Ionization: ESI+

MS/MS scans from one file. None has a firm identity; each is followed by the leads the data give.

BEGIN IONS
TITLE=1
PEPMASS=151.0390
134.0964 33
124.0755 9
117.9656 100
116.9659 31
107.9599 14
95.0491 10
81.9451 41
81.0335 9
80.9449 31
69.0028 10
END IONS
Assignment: Best ion formula, uncertain: C8H7O3+. Much of the strong signal is not assigned to this ion.

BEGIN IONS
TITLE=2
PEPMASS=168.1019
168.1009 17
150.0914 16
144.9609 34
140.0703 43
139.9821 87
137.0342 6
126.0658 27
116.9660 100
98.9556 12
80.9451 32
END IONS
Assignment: Best ion formula, uncertain: C9H14NO2+. Much of the strong signal is not assigned to this ion.

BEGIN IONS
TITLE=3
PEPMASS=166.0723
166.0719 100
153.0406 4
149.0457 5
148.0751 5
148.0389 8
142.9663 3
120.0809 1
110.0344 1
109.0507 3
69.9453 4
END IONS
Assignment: Best ion formula, uncertain: C6H8N5O+. This spectrum alone may not be enough to confirm it.

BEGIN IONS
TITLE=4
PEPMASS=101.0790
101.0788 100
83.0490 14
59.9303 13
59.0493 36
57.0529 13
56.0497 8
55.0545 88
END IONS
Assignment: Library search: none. Formula: undetermined.

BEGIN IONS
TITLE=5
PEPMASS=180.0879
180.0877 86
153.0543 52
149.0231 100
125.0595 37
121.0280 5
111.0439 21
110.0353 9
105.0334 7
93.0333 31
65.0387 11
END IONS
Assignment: Best ion formula, uncertain: C7H10N5O+. This spectrum alone may not be enough to confirm it.

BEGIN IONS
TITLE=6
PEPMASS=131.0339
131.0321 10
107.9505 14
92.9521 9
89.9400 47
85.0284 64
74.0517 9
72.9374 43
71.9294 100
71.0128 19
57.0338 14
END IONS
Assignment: Likely formula C5H6O4 ([M+H]+, ion C5H7O4+). Much of the strong signal is not assigned to this ion.

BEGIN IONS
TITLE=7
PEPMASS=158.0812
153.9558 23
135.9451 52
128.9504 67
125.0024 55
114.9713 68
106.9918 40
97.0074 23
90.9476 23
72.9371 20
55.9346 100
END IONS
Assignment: Best ion formula, uncertain: C7H12NO3+. This spectrum alone may not be enough to confirm it. Much of the strong signal is not assigned to this ion.

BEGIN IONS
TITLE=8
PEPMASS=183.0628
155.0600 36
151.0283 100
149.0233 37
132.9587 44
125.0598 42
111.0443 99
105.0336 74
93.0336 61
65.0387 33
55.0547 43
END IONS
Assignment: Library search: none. Formula: undetermined. Fragments with one fitting formula: 111.0443 C6H7O2+, 55.0547 C4H7+.

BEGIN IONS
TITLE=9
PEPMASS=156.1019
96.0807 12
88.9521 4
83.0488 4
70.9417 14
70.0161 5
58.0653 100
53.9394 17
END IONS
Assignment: Likely formula C8H13NO2 ([M+H]+, ion C8H14NO2+). Estimated probability 0.75.
Peak assignments: 58.0653 C3H8N+ loss of C5H6O2; 83.0488 C5H7O+ loss of C3H7NO; 96.0807 C6H10N+ loss of C2H4O2

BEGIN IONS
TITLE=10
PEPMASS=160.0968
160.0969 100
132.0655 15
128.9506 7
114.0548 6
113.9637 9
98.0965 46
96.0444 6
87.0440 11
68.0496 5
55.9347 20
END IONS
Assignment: Likely formula C7H13NO3 ([M+H]+, ion C7H14NO3+). Estimated probability 0.73.
Peak assignments: 68.0496 C4H6N+ loss of C3H8O3; 87.0440 C4H7O2+ loss of C3H7NO; 96.0444 C5H6NO+ loss of C2H8O2; 98.0965 C6H12N+ loss of CH2O3; 114.0548 C5H8NO2+ loss of C2H6O; 132.0655 C5H10NO3+ loss of C2H4; 160.0969 precursor

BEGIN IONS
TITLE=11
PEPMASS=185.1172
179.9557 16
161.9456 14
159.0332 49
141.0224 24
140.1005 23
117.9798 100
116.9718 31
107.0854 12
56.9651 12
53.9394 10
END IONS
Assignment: Best ion formula, uncertain: C10H17O3+. Much of the strong signal is not assigned to this ion.

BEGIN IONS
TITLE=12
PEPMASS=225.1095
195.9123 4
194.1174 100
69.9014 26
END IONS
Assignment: Best ion formula, uncertain: C10H18NaO4+. Much of the strong signal is not assigned to this ion.

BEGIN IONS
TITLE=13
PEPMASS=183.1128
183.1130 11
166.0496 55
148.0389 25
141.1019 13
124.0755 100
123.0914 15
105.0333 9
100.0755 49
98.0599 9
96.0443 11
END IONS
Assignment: Best ion formula, uncertain: C9H15N2O2+. This spectrum alone may not be enough to confirm it. Estimated probability 0.76.
Peak assignments: 96.0443 C5H6NO+ loss of C4H9NO; 98.0599 C5H8NO+ loss of C4H7NO; 100.0755 C5H10NO+ loss of C4H5NO; 105.0333 C7H5O+ loss of C2H10N2O; 123.0914 C7H11N2+ loss of C2H4O2; 124.0755 C7H10NO+ loss of C2H5NO; 141.1019 C7H13N2O+ loss of C2H2O; 183.1130 precursor

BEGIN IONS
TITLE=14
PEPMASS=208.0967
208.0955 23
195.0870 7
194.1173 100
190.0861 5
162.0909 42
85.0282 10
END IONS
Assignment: Likely formula C11H13NO3 ([M+H]+, ion C11H14NO3+). Much of the strong signal is not assigned to this ion.

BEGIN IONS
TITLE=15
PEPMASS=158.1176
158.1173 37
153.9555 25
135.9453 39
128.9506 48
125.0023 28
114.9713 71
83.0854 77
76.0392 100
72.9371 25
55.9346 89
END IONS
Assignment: Likely formula C8H15NO2 ([M+H]+, ion C8H16NO2+). Much of the strong signal is not assigned to this ion.

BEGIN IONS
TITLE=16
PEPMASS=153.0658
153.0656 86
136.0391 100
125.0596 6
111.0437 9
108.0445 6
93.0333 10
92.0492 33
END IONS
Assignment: Likely N1-Methyl-4-pyridone-3-carboxamide, Cn1ccc(=O)c(C(N)=O)c1 (C7H8N2O2, [M+H]+). Likely class: Pyridines and derivatives. Estimated probability 0.76.
Peak assignments: 92.0492 C6H6N+ loss of CH3NO2; 93.0333 C6H5O+ loss of CH4N2O; 108.0445 C6H6NO+ loss of CH3NO; 111.0437 C6H7O2+ loss of CH2N2; 136.0391 C7H6NO2+ loss of NH3; 153.0656 precursor
Possible structures for C7H8N2O2 [M+H]+ (probability): N1-Methyl-4-pyridone-3-carboxamide, Cn1ccc(=O)c(C(N)=O)c1 76%; something else 24%

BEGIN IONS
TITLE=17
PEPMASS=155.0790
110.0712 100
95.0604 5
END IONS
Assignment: Best ion formula, uncertain: C5H12N2NaO2+.

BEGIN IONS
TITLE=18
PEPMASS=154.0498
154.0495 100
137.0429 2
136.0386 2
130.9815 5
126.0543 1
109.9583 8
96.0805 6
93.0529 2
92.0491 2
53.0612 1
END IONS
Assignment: Likely formula C7H7NO3 ([M+H]+, ion C7H8NO3+).

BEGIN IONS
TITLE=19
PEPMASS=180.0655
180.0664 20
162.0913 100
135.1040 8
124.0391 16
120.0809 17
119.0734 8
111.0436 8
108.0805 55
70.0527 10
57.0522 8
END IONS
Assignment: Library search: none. Formula: undetermined. Fragments with one fitting formula: 124.0391 C6H6NO2+, 120.0809 C8H10N+, 108.0805 C7H10N+. Commonly read as 120.0809 (phenylalanine immonium), though other structures fit.

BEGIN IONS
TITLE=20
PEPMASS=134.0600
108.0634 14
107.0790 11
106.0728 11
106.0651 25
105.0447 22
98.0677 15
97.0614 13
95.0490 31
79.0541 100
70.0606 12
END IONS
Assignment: The ion is C8H8NO+. Estimated probability 1.00.
Peak assignments: 79.0541 C6H7+ loss of C2HNO; 95.0490 C6H7O+ loss of C2HN; 106.0651 C7H8N+ loss of CO
Possible structures for C8H9NO2 [M+H-H2O]+ (probability): 2-Amino-3-methylbenzoic acid, Cc1cccc(C(=O)O)c1N 23%; something else 77%

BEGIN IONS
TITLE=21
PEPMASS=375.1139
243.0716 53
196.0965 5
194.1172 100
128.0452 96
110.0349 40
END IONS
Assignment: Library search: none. Tentative formulas, best first: C13H19N4O9+, score 0.51. The first would be C13H18N4O9 as [M+H]+. Assuming C13H19N4O9+: assigned ions: 196.0965 C10H14NO3+, 194.1172 C11H16NO2+, 128.0452 C4H6N3O2+, 110.0349 C4H4N3O+. Precursor loses C5H8O4 to 243.0716.

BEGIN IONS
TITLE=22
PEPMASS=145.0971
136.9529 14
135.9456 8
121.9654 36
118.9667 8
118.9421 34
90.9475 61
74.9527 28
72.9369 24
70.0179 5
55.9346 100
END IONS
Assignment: Best ion formula, uncertain: C6H13N2O2+. Much of the strong signal is not assigned to this ion.

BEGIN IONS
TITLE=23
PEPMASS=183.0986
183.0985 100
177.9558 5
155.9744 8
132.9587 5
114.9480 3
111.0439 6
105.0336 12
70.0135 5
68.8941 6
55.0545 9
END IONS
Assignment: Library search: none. Formula: undetermined. Fragments with one fitting formula: 111.0439 C6H7O2+, 55.0545 C4H7+.

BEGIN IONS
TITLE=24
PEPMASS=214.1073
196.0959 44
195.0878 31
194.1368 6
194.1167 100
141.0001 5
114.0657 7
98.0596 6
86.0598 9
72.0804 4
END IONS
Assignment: Best ion formula, uncertain: C10H16NO4+. Much of the strong signal is not assigned to this ion.

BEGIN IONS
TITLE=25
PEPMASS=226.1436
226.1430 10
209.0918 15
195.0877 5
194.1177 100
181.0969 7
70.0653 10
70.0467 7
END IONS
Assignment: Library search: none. Tentative formulas, best first: C12H20NO3+, score 0.52. The first would be C12H19NO3 as [M+H]+. Assuming C12H20NO3+: main product ions: 194.1177 C11H16NO2+, 70.0653 C4H8N+. Precursor loses CH4O to 194.1177.

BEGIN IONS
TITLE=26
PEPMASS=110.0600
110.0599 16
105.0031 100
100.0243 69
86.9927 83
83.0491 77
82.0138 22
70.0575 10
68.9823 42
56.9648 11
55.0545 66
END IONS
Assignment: The ion is C6H8NO+. Much of the strong signal is not assigned to this ion.

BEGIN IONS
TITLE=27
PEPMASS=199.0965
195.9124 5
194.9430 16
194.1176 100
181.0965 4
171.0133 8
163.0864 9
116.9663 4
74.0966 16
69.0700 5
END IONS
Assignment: Best ion formula, uncertain: C10H15O4+. This spectrum alone may not be enough to confirm it. Much of the strong signal is not assigned to this ion.

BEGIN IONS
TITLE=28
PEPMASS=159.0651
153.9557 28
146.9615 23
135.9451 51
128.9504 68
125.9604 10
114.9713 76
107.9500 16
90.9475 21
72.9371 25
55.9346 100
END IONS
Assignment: Likely inorganic or metal-containing ion. Estimated probability 0.80.

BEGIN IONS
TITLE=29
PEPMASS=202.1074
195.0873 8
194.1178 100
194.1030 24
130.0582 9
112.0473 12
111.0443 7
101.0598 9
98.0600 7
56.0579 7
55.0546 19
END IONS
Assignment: Best ion formula, uncertain: C9H16NO4+. Much of the strong signal is not assigned to this ion.

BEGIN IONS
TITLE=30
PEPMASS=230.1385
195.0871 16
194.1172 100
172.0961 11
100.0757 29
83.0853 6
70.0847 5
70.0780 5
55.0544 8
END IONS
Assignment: Best ion formula, uncertain: C11H20NO4+. Estimated probability 0.87.
Peak assignments: 55.0544 C4H7+; 83.0853 C6H11+; 100.0757 C5H10NO+; 172.0961 C8H14NO3+ loss of C3H6O; 194.1172 C11H16NO2+ loss of 2 H2O

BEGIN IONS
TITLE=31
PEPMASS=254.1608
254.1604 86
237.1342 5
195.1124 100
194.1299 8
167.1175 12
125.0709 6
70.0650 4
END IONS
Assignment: [M+H]+ of C11H19N5O2; a weak lead is Verpacamide A, NC(N)=NCCCC1NC(=O)C2CCCN2C1=O or something close to it. Estimated probability 0.60.
Peak assignments: 70.0650 C4H8N+; 125.0709 C6H9N2O+; 167.1175 C9H15N2O+ loss of C2H5N3O; 195.1124 C10H15N2O2+ loss of CH5N3; 237.1342 C11H17N4O2+ loss of NH3; 254.1604 precursor
Possible structures for C11H19N5O2 [M+H]+ (probability): Verpacamide A, NC(N)=NCCCC1NC(=O)C2CCCN2C1=O 60%; something else 40%

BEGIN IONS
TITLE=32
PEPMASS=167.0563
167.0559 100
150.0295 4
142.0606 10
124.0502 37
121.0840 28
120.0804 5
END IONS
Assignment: Best ion formula, uncertain: C6H7N4O2+. This spectrum alone may not be enough to confirm it.

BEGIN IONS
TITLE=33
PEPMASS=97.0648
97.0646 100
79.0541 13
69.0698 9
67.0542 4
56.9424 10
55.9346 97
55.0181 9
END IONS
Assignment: Likely formula C6H8O ([M+H]+, ion C6H9O+).

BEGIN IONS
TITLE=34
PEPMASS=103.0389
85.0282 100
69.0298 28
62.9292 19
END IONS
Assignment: Likely formula C4H6O3 ([M+H]+, ion C4H7O3+). Estimated probability 0.82.
Peak assignments: 85.0282 C4H5O2+ loss of H2O
Possible structures for C4H6O3 [M+H]+ (probability): Acetic anhydride, CC(=O)OC(C)=O 26%; something else 74%
